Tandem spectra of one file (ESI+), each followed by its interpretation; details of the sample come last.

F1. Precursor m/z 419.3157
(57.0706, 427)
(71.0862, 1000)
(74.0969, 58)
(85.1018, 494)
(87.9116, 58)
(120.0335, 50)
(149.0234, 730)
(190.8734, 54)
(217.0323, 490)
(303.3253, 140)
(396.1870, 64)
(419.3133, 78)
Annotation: Likely formula C26H42O4 ([M+H]+, ion C26H43O4+). Estimated probability 0.94. RT 10.2 min.
Chance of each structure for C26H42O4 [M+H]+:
- Diisononyl phthalate, CC(C)CCCCCCOC(=O)c1ccccc1C(=O)OCCCCCCC(C)C (0.30)
- Bis(3,5,5-trimethylhexyl) phthalate, CC(CCOC(=O)c1ccccc1C(=O)OCCC(C)CC(C)(C)C)CC(C)(C)C (0.05)
- bis(2,4-dimethylheptyl) benzene-1,2-dicarboxylate, CCCC(C)CC(C)COC(=O)c1ccccc1C(=O)OCC(C)CC(C)CCC (0.03)
- none of these (0.62)
Peaks:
- m/z 419.3133 C26H43O4+ precursor
- m/z 149.0234 C8H5O3+
- m/z 85.1018 C6H13+
- m/z 71.0862 C5H11+
- m/z 57.0706 C4H9+

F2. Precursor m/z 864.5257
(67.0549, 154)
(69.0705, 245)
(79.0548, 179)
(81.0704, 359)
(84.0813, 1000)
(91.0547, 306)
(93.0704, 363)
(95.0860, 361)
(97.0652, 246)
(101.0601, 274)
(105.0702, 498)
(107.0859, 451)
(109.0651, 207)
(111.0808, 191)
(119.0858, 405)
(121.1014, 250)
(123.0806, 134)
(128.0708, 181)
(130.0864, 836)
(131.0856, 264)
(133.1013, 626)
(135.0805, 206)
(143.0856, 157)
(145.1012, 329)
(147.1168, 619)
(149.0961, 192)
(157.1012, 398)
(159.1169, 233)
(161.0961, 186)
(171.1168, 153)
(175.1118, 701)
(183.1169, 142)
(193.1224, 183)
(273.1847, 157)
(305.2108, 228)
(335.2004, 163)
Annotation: Tentative composition C50H74NO11+. Estimated probability 0.69. RT 10.3 min.
Chance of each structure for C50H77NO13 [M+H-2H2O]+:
- COC1CC(CC(C)C2CC(=O)C(C)C=C(C)C(O)C(OC)C(=O)C(C)CC(C)C=CC=CC=C(C)C(O)CC3CCC(C)C(O)(O3)C(=O)C(=O)N3CCCCC3C(=O)O2)CCC1O (0.17)
- 41-O-demethylrapamycin, COC1CC2CCC(C)C(O)(O2)C(=O)C(=O)N2CCCCC2C(=O)OC(C(C)CC2CCC(O)C(O)C2)CC(=O)C(C)C=C(C)C(O)C(OC)C(=O)C(C)CC(C)C=CC=CC=C1C (0.03)
- none of these (0.80)
Peaks:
- m/z 335.2004 C23H27O2+
- m/z 305.2108 C19H29O3+
- m/z 273.1847 C18H25O2+
- m/z 193.1224 C12H17O2+
- m/z 183.1169 C14H15+
- m/z 175.1118 C12H15O+
- m/z 171.1168 C13H15+
- m/z 161.0961 C11H13O+
- m/z 159.1169 C12H15+
- m/z 157.1012 C12H13+
- m/z 149.0961 C10H13O+
- m/z 147.1168 C11H15+
- m/z 145.1012 C11H13+
- m/z 143.0856 C11H11+
- m/z 135.0805 C9H11O+
- m/z 133.1013 C10H13+
- m/z 131.0856 C10H11+
- m/z 130.0864 C6H12NO2+
- m/z 128.0708 C6H10NO2+
- m/z 123.0806 C8H11O+
- m/z 121.1014 C9H13+
- m/z 119.0858 C9H11+
- m/z 111.0808 C7H11O+
- m/z 109.0651 C7H9O+
- m/z 107.0859 C8H11+
- m/z 105.0702 C8H9+
- m/z 101.0601 C5H9O2+
- m/z 97.0652 C6H9O+
- m/z 95.0860 C7H11+
- m/z 93.0704 C7H9+
- m/z 91.0547 C7H7+
- m/z 84.0813 C5H10N+
- m/z 81.0704 C6H9+
- m/z 79.0548 C6H7+
- m/z 69.0705 C5H9+
- m/z 67.0549 C5H7+

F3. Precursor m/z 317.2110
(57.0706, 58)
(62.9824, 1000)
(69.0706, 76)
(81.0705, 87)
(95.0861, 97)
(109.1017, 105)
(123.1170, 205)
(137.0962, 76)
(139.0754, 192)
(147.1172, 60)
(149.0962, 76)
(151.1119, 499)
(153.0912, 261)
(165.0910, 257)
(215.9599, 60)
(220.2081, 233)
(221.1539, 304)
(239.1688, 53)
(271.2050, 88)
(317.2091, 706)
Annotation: Low-mass fragments fit 151.1119 C10H15O+, 149.0962 C10H13O+, 147.1172 C11H15+, 137.0962 C9H13O+, 123.1170 C9H15+, 109.1017 C8H13+, 95.0861 C7H11+, 81.0705 C6H9+. No formula scored well. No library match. RT 10.2 min.

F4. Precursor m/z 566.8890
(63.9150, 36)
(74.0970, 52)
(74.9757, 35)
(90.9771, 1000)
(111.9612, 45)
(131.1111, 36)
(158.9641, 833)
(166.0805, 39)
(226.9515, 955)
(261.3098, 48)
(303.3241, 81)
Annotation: Reads as inorganic or metal-containing ion. Estimated probability 0.80. RT 10.2 min.

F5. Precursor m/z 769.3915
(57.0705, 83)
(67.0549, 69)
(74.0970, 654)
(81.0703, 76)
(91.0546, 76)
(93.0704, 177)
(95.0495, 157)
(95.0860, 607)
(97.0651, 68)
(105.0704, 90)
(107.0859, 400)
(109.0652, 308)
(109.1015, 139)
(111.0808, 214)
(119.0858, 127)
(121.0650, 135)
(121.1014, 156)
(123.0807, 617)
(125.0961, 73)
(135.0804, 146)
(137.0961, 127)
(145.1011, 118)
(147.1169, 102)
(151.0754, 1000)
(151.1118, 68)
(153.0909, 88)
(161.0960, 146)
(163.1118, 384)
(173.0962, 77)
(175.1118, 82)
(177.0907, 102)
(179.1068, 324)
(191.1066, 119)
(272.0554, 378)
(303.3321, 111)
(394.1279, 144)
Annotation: [M+H]+ of C41H56N2O12; a weak lead is CCCNCc1c2c(O)c3c(O)c(C)c4c(c3c1O)C(=O)C(C)(OC=CC(OC)C(C)C(OC(C)=O)C(C)C(O)C(C)C(O)C(C)C=CC=C(C)C(=O)N2)O4 or something close to it. Estimated probability 0.52. RT 10.0 min.
Chance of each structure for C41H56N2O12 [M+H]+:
- CCN(CC)C(=O)COc1cc2c(O)c3c(O)c(C)c4c(c13)C(=O)C(C)(OC=CC(OC)C(C)C(O)C(C)C(O)C(C)C(O)C(C)C=CC=C(C)C(=O)N2)O4 (0.29)
- CCCNCc1c2c(O)c3c(O)c(C)c4c(c3c1O)C(=O)C(C)(OC=CC(OC)C(C)C(OC(C)=O)C(C)C(O)C(C)C(O)C(C)C=CC=C(C)C(=O)N2)O4 (0.07)
- none of these (0.64)
Peaks:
- m/z 394.1279 C22H20NO6+
- m/z 272.0554 C14H10NO5+
- m/z 191.1066 C12H15O2+
- m/z 179.1068 C11H15O2+
- m/z 177.0907 C11H13O2+
- m/z 175.1118 C12H15O+
- m/z 173.0962 C12H13O+
- m/z 163.1118 C11H15O+
- m/z 161.0960 C11H13O+
- m/z 153.0909 C9H13O2+
- m/z 151.1118 C10H15O+
- m/z 151.0754 C9H11O2+
- m/z 147.1169 C11H15+
- m/z 145.1011 C11H13+
- m/z 137.0961 C9H13O+
- m/z 135.0804 C9H11O+
- m/z 125.0961 C8H13O+
- m/z 123.0807 C8H11O+
- m/z 121.1014 C9H13+
- m/z 121.0650 C8H9O+
- m/z 119.0858 C9H11+
- m/z 111.0808 C7H11O+
- m/z 109.1015 C8H13+
- m/z 109.0652 C7H9O+
- m/z 107.0859 C8H11+
- m/z 105.0704 C8H9+
- m/z 97.0651 C6H9O+
- m/z 95.0860 C7H11+
- m/z 95.0495 C6H7O+
- m/z 93.0704 C7H9+
- m/z 91.0546 C7H7+
- m/z 81.0703 C6H9+
- m/z 74.0970 C4H12N+
- m/z 67.0549 C5H7+
- m/z 57.0705 C4H9+

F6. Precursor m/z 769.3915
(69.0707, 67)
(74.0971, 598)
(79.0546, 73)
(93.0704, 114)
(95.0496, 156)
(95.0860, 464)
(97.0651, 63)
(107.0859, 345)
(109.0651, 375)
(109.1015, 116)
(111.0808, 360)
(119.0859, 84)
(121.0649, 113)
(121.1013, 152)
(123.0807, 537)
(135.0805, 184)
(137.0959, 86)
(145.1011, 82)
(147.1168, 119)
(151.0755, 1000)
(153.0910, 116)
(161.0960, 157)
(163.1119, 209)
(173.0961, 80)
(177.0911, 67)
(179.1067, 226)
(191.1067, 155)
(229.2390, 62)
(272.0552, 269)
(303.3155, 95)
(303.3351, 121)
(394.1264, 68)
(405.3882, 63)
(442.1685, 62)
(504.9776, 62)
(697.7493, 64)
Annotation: [M+H]+ of C41H56N2O12; a weak lead is CCCNCc1c2c(O)c3c(O)c(C)c4c(c3c1O)C(=O)C(C)(OC=CC(OC)C(C)C(OC(C)=O)C(C)C(O)C(C)C(O)C(C)C=CC=C(C)C(=O)N2)O4 or something close to it. Estimated probability 0.52. RT 10.1 min.
Chance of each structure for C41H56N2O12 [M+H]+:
- CCN(CC)C(=O)COc1cc2c(O)c3c(O)c(C)c4c(c13)C(=O)C(C)(OC=CC(OC)C(C)C(O)C(C)C(O)C(C)C(O)C(C)C=CC=C(C)C(=O)N2)O4 (0.29)
- CCCNCc1c2c(O)c3c(O)c(C)c4c(c3c1O)C(=O)C(C)(OC=CC(OC)C(C)C(OC(C)=O)C(C)C(O)C(C)C(O)C(C)C=CC=C(C)C(=O)N2)O4 (0.07)
- none of these (0.64)
Peaks:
- m/z 272.0552 C14H10NO5+
- m/z 191.1067 C12H15O2+
- m/z 179.1067 C11H15O2+
- m/z 177.0911 C11H13O2+
- m/z 173.0961 C12H13O+
- m/z 163.1119 C11H15O+
- m/z 161.0960 C11H13O+
- m/z 153.0910 C9H13O2+
- m/z 151.0755 C9H11O2+
- m/z 147.1168 C11H15+
- m/z 145.1011 C11H13+
- m/z 137.0959 C9H13O+
- m/z 135.0805 C9H11O+
- m/z 123.0807 C8H11O+
- m/z 121.1013 C9H13+
- m/z 121.0649 C8H9O+
- m/z 119.0859 C9H11+
- m/z 111.0808 C7H11O+
- m/z 109.1015 C8H13+
- m/z 109.0651 C7H9O+
- m/z 107.0859 C8H11+
- m/z 97.0651 C6H9O+
- m/z 95.0860 C7H11+
- m/z 95.0496 C6H7O+
- m/z 93.0704 C7H9+
- m/z 79.0546 C6H7+
- m/z 74.0971 C4H12N+
- m/z 69.0707 C5H9+

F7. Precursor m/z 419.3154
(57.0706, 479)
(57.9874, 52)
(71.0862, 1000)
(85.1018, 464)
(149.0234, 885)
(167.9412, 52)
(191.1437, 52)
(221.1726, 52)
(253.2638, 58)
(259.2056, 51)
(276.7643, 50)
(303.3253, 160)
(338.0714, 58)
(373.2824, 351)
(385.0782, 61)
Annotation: Likely formula C26H42O4 ([M+H]+, ion C26H43O4+). Likely class: Benzene and substituted derivatives. Estimated probability 0.95. RT 9.9 min.
Chance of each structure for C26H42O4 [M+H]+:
- Diisononyl phthalate, CC(C)CCCCCCOC(=O)c1ccccc1C(=O)OCCCCCCC(C)C (0.30)
- Bis(3,5,5-trimethylhexyl) phthalate, CC(CCOC(=O)c1ccccc1C(=O)OCCC(C)CC(C)(C)C)CC(C)(C)C (0.05)
- bis(2,4-dimethylheptyl) benzene-1,2-dicarboxylate, CCCC(C)CC(C)COC(=O)c1ccccc1C(=O)OCC(C)CC(C)CCC (0.03)
- none of these (0.62)
Peaks:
- m/z 259.2056 C18H27O+
- m/z 191.1437 C13H19O+
- m/z 149.0234 C8H5O3+
- m/z 85.1018 C6H13+
- m/z 71.0862 C5H11+
- m/z 57.0706 C4H9+

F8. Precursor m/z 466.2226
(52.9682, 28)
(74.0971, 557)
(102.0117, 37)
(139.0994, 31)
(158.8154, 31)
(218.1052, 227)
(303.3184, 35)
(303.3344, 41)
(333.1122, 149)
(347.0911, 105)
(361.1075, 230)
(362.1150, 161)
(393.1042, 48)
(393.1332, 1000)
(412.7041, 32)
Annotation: Likely formula C27H31NO6 ([M+H]+, ion C27H32NO6+). Estimated probability 0.87. RT 10.2 min.
Peaks:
- m/z 393.1332 C23H21O6+ loss of C4H11N
- m/z 362.1150 C22H18O5+•
- m/z 333.1122 C21H17O4+
- m/z 74.0971 C4H12N+

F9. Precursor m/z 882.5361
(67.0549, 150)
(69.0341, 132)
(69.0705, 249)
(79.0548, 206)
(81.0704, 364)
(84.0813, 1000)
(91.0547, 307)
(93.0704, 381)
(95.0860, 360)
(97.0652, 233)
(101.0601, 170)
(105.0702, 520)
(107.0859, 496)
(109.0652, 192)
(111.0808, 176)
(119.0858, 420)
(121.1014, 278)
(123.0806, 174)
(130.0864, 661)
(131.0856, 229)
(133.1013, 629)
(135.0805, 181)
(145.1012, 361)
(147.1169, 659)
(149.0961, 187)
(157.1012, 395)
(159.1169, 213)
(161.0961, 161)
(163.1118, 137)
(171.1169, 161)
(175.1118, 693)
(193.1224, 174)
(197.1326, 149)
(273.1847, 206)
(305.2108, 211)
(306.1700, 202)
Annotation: Tentative composition C50H76NO12+. Estimated probability 0.81. RT 10.3 min.
Chance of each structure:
- COC1CC(CC(C)C2CC(=O)C(C)=CC(C)C(O)C(OC)C(=O)C(C)CC(C)C=CC=CC=C(C)C(O)CC3CCC(C)C(O)(O3)C(=O)C(=O)N3CCCCC3C(=O)O2)CCC1O as [M+H-H2O]+ (0.18)
- COC1CC(CC(C)C2CC(=O)C(C)C=C(C)C(O)C(OC)C(=O)C(C)CC(C)C=CC=CC=C(C)C=CC3CCC(C)C(O)(O3)C(=O)C(=O)N3CCCCC3C(=O)O2)CCC1O as [M+H]+ (0.05)
- 41-O-demethylrapamycin, COC1CC2CCC(C)C(O)(O2)C(=O)C(=O)N2CCCCC2C(=O)OC(C(C)CC2CCC(O)C(O)C2)CC(=O)C(C)C=C(C)C(O)C(OC)C(=O)C(C)CC(C)C=CC=CC=C1C as [M+H-H2O]+ (0.03)
- none of these (0.74)
Peaks:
- m/z 306.1700 C17H24NO4+
- m/z 305.2108 C19H29O3+
- m/z 273.1847 C18H25O2+
- m/z 197.1326 C15H17+
- m/z 193.1224 C12H17O2+
- m/z 175.1118 C12H15O+
- m/z 171.1169 C13H15+
- m/z 163.1118 C11H15O+
- m/z 161.0961 C11H13O+
- m/z 159.1169 C12H15+
- m/z 157.1012 C12H13+
- m/z 149.0961 C10H13O+
- m/z 147.1169 C11H15+
- m/z 145.1012 C11H13+
- m/z 135.0805 C9H11O+
- m/z 133.1013 C10H13+
- m/z 131.0856 C10H11+
- m/z 130.0864 C6H12NO2+
- m/z 123.0806 C8H11O+
- m/z 121.1014 C9H13+
- m/z 119.0858 C9H11+
- m/z 111.0808 C7H11O+
- m/z 109.0652 C7H9O+
- m/z 107.0859 C8H11+
- m/z 105.0702 C8H9+
- m/z 101.0601 C5H9O2+
- m/z 97.0652 C6H9O+
- m/z 95.0860 C7H11+
- m/z 93.0704 C7H9+
- m/z 91.0547 C7H7+
- m/z 84.0813 C5H10N+
- m/z 81.0704 C6H9+
- m/z 79.0548 C6H7+
- m/z 69.0705 C5H9+
- m/z 69.0341 C4H5O+
- m/z 67.0549 C5H7+

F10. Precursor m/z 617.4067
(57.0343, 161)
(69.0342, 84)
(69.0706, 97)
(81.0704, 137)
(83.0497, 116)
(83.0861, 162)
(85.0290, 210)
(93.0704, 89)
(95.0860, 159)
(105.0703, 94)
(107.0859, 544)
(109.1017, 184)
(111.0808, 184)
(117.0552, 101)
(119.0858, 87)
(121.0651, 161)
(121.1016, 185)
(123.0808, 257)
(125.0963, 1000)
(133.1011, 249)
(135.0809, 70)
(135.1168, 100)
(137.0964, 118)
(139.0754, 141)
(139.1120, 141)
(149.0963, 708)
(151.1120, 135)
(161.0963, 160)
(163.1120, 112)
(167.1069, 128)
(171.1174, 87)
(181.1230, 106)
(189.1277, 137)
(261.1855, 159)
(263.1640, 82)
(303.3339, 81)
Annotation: Tentative composition C36H57O8+. Estimated probability 0.58. RT 10.0 min.
Peaks:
- m/z 263.1640 C16H23O3+
- m/z 261.1855 C17H25O2+
- m/z 189.1277 C13H17O+
- m/z 181.1230 C11H17O2+
- m/z 171.1174 C13H15+
- m/z 167.1069 C10H15O2+
- m/z 163.1120 C11H15O+
- m/z 161.0963 C11H13O+
- m/z 151.1120 C10H15O+
- m/z 149.0963 C10H13O+
- m/z 139.1120 C9H15O+
- m/z 139.0754 C8H11O2+
- m/z 137.0964 C9H13O+
- m/z 135.1168 C10H15+
- m/z 135.0809 C9H11O+
- m/z 133.1011 C10H13+
- m/z 125.0963 C8H13O+
- m/z 123.0808 C8H11O+
- m/z 121.1016 C9H13+
- m/z 121.0651 C8H9O+
- m/z 119.0858 C9H11+
- m/z 117.0552 C5H9O3+
- m/z 111.0808 C7H11O+
- m/z 109.1017 C8H13+
- m/z 107.0859 C8H11+
- m/z 105.0703 C8H9+
- m/z 95.0860 C7H11+
- m/z 93.0704 C7H9+
- m/z 85.0290 C4H5O2+
- m/z 83.0861 C6H11+
- m/z 83.0497 C5H7O+
- m/z 81.0704 C6H9+
- m/z 69.0706 C5H9+
- m/z 69.0342 C4H5O+
- m/z 57.0343 C3H5O+

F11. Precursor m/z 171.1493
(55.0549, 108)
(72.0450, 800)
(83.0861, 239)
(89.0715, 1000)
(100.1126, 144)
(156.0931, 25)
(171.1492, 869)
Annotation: Likely formula C9H18N2O ([M+H]+, ion C9H19N2O+). Estimated probability 0.89. RT 10.3 min.
Chance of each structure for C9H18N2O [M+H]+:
- 3-Cyclohexyl-1,1-dimethylurea, CN(C)C(=O)NC1CCCCC1 (0.15)
- none of these (0.85)
Peaks:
- m/z 171.1492 C9H19N2O+ precursor
- m/z 100.1126 C6H14N+ loss of C3H5NO
- m/z 89.0715 C3H9N2O+ loss of C6H10
- m/z 83.0861 C6H11+ loss of C3H8N2O
- m/z 72.0450 C3H6NO+ loss of C6H13N
- m/z 55.0549 C4H7+

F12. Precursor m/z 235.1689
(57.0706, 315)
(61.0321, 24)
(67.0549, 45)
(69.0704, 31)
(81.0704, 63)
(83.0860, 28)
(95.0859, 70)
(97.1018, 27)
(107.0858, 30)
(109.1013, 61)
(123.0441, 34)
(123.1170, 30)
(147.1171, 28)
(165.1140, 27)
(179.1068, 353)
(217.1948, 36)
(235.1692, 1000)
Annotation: Tentatively 3,5-Ditert-butyl-4-hydroxybenzaldehyde, CC(C)(C)c1cc(C=O)cc(C(C)(C)C)c1O (C15H22O2, [M+H]+). Estimated probability 0.56. RT 10.1 min.
Chance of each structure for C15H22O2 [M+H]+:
- 3,5-Ditert-butyl-4-hydroxybenzaldehyde, CC(C)(C)c1cc(C=O)cc(C(C)(C)C)c1O (0.56)
- 3,5-Di-tert-butylsalicylaldehyde, CC(C)(C)c1cc(C=O)c(O)c(C(C)(C)C)c1 (0.06)
- none of these (0.38)
Peaks:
- m/z 235.1692 C15H23O2+ precursor
- m/z 179.1068 C11H15O2+ loss of C4H8
- m/z 147.1171 C11H15+ loss of C4H8O2
- m/z 123.1170 C9H15+
- m/z 123.0441 C7H7O2+
- m/z 109.1013 C8H13+
- m/z 107.0858 C8H11+
- m/z 97.1018 C7H13+
- m/z 95.0859 C7H11+
- m/z 83.0860 C6H11+
- m/z 81.0704 C6H9+
- m/z 69.0704 C5H9+
- m/z 67.0549 C5H7+
- m/z 57.0706 C4H9+

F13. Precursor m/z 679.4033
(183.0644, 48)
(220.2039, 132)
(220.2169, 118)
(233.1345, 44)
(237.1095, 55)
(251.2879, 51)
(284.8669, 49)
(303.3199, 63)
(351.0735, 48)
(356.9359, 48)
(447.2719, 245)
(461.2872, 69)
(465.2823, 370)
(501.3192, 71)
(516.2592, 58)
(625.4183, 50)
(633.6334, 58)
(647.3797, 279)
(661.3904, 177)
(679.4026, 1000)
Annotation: [M+Na]+ of C35H60O11; a weak lead is Monensin B, COC(C(C)C(=O)O)C(C)C1OC2(CCC(C)(C3CCC(C)(C4OC(C5OC(O)(CO)C(C)CC5C)CC4C)O3)O2)CC(O)C1C or something close to it. Estimated probability 0.52. RT 10.2 min.
Chance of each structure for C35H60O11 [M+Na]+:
- Monensin B, COC(C(C)C(=O)O)C(C)C1OC2(CCC(C)(C3CCC(C)(C4OC(C5OC(O)(CO)C(C)CC5C)CC4C)O3)O2)CC(O)C1C (0.60)
- none of these (0.40)
Peaks:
- m/z 679.4026 C35H60NaO11+ precursor
- m/z 647.3797 C34H56NaO10+ loss of CH4O
- m/z 501.3192 C28H46NaO6+
- m/z 465.2823 C24H42NaO7+
- m/z 461.2872 C25H42NaO6+
- m/z 447.2719 C24H40NaO6+
- m/z 237.1095 C11H18NaO4+

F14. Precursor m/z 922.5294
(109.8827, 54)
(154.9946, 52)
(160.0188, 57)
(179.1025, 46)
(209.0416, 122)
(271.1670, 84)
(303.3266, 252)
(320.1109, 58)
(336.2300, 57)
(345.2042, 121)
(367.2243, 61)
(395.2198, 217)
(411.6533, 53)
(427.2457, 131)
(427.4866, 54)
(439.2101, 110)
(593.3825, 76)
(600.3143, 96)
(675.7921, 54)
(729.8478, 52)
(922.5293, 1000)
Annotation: Ion formula C50H77NNaO13+; adduct and structure open. A better scan would help confirm this. Estimated probability 0.98. RT 10.2 min.
Peaks:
- m/z 922.5293 C50H77NNaO13+ precursor
- m/z 600.3143 C31H47NNaO9+
- m/z 439.2101 C24H32NaO6+
- m/z 427.2457 C24H36NaO5+
- m/z 395.2198 C23H32NaO4+
- m/z 367.2243 C22H32NaO3+
- m/z 345.2042 C19H30NaO4+
- m/z 336.2300 C21H31NNaO+
- m/z 320.1109 C14H19NNaO6+
- m/z 271.1670 C16H24NaO2+
- m/z 209.0416 C8H10NaO5+
- m/z 154.9946 C4H4NaO5+

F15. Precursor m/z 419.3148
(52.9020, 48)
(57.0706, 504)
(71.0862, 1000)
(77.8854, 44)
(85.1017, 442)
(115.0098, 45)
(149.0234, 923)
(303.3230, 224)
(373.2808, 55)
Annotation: Likely formula C26H42O4 ([M+H]+, ion C26H43O4+). Estimated probability 0.97. RT 10.1 min.
Chance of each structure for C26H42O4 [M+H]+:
- Diisononyl phthalate, CC(C)CCCCCCOC(=O)c1ccccc1C(=O)OCCCCCCC(C)C (0.30)
- Bis(3,5,5-trimethylhexyl) phthalate, CC(CCOC(=O)c1ccccc1C(=O)OCCC(C)CC(C)(C)C)CC(C)(C)C (0.05)
- bis(2,4-dimethylheptyl) benzene-1,2-dicarboxylate, CCCC(C)CC(C)COC(=O)c1ccccc1C(=O)OCC(C)CC(C)CCC (0.03)
- none of these (0.62)
Peaks:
- m/z 149.0234 C8H5O3+
- m/z 85.1017 C6H13+
- m/z 71.0862 C5H11+
- m/z 57.0706 C4H9+

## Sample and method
Instrument: Q Exactive HF
Preparation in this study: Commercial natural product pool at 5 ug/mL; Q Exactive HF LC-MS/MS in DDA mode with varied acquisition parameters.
Sample metadata: dose: 5 ug/mL; method: DDA, MS2 resolution 30K; material: commercial natural products pool
Data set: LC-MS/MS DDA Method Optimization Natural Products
